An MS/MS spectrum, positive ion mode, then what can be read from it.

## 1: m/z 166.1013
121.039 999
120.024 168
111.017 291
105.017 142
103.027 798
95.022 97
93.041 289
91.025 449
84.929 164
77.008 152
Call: Unassigned. Retention time: 0.3 min.

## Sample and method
Organism or sample type: Cyanobacteria
Acquired on: maXis
Study design: Cyanobacteria crude extracts and solid-phase extraction (SPE) fractions were analysed by LC-MS/MS for molecular networking. The runs include extracts, fractions, pooled QC and methanol blanks, with no designed comparison between conditions.
Method: C18 reversed phase, ESI, maXis Q-TOF
Data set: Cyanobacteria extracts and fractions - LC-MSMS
